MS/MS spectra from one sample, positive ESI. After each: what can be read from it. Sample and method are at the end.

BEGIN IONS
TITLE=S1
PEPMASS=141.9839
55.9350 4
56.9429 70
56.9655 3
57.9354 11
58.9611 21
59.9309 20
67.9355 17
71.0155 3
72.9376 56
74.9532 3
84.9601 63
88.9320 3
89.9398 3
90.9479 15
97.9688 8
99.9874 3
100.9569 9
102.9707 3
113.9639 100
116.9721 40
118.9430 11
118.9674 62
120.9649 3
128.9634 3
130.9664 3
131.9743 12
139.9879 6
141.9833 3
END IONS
Likely inorganic or metal-containing ion. Estimated probability 0.80. RT 1.1 min.

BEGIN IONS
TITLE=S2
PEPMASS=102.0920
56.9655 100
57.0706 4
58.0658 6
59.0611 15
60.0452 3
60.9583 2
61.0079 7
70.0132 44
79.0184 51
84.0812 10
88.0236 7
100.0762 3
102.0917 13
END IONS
Best ion formula, uncertain: C5H12NO+. A better scan would help confirm this. Much of the strong signal is not assigned to this ion. RT 1.1 min.

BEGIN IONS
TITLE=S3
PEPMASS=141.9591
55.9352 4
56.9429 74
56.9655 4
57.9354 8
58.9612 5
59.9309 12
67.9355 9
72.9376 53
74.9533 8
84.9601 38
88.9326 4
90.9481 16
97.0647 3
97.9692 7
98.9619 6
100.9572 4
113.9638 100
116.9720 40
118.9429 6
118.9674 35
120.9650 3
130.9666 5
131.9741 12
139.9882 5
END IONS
Likely inorganic or metal-containing ion. Estimated probability 0.80. RT 1.3 min.

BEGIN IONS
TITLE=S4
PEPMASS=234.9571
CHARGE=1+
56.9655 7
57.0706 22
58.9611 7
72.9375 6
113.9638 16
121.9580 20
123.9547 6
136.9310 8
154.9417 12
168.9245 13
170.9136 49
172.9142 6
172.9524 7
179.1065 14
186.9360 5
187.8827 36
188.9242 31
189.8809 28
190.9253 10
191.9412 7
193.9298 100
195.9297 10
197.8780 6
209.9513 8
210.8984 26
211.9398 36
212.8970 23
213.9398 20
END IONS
Likely inorganic or metal-containing ion. Estimated probability 0.65. RT 1.1 min.

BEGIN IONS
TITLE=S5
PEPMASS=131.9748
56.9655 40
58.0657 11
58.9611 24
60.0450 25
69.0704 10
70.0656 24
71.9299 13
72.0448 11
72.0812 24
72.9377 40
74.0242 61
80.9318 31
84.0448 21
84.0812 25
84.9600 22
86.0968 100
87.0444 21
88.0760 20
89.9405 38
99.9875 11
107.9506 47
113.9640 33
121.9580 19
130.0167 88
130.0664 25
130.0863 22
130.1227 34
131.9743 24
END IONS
Losses from the precursor: H2O to 113.9640. RT 1.1 min.

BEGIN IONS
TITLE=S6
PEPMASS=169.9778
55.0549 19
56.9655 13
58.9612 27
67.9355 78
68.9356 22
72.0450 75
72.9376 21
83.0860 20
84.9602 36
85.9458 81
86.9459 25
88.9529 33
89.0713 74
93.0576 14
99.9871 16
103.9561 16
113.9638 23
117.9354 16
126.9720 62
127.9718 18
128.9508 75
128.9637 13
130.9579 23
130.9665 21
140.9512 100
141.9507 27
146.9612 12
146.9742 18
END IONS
Likely inorganic or metal-containing ion. Estimated probability 0.80. RT 1.1 min.

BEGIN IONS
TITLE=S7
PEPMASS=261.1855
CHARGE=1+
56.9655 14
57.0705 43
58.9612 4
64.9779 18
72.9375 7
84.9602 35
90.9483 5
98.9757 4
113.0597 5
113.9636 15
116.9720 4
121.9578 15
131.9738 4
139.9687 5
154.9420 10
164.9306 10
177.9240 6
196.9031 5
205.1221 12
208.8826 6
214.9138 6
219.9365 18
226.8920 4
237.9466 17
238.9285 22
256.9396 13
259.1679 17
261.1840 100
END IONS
Composition C17H25O2+; not identified further. A better scan would help confirm this. RT 1.2 min.

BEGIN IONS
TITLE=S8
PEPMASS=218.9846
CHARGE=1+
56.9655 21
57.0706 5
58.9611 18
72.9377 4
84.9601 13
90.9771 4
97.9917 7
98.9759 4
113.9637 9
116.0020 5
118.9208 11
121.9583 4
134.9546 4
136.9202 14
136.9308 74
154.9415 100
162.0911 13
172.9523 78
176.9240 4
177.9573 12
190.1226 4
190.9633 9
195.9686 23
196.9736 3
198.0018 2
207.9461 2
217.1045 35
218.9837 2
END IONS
Likely inorganic or metal-containing ion. Estimated probability 0.80. RT 1.0 min.

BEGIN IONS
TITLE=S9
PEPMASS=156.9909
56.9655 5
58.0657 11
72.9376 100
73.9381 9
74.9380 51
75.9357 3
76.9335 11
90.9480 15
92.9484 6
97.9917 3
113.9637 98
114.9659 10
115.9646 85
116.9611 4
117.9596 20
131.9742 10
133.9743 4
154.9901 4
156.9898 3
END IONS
Likely inorganic or metal-containing ion. Estimated probability 0.80. RT 1.0 min.

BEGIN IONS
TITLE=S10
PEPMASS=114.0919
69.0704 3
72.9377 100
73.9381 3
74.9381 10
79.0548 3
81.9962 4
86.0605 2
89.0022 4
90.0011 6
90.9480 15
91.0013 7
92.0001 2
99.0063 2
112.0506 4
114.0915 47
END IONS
Best ion formula, uncertain: C6H12NO+. Much of the strong signal is not assigned to this ion. RT 1.2 min.

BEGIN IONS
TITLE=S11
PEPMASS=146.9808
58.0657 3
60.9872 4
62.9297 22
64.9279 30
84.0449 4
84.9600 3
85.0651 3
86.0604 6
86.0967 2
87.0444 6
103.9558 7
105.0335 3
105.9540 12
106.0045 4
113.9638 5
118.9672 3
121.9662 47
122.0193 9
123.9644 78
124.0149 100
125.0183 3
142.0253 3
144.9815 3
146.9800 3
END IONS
Likely inorganic or metal-containing ion. A better scan would help confirm this. Estimated probability 0.76. RT 1.3 min.

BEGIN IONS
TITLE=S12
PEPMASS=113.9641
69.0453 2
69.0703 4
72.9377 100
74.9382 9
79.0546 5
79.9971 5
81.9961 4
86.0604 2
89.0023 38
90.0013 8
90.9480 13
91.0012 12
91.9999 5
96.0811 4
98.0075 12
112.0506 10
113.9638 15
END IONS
Likely inorganic or metal-containing ion. A better scan would help confirm this. Estimated probability 0.78. RT 1.1 min.

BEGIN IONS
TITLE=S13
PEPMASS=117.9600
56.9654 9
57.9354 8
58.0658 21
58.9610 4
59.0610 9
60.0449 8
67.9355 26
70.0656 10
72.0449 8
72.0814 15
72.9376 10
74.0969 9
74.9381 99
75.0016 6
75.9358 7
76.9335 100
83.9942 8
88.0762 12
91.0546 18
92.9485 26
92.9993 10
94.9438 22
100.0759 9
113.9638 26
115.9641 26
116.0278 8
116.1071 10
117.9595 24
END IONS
Likely inorganic or metal-containing ion. Estimated probability 0.80. RT 1.2 min.

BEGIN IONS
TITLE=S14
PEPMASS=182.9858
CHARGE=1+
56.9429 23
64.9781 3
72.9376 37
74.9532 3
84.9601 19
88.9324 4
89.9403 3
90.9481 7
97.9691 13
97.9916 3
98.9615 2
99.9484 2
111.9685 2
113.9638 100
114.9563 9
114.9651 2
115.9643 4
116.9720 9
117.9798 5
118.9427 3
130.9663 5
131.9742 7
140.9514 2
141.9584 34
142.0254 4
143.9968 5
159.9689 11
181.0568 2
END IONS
Likely inorganic or metal-containing ion. Estimated probability 0.80. RT 1.3 min.

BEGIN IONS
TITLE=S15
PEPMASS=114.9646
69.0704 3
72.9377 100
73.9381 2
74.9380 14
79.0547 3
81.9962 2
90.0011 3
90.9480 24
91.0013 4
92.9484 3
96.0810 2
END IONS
Likely inorganic or metal-containing ion. Estimated probability 0.80. RT 1.2 min.

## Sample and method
Acquired on: Q Exactive Plus
Run type: standard
Method: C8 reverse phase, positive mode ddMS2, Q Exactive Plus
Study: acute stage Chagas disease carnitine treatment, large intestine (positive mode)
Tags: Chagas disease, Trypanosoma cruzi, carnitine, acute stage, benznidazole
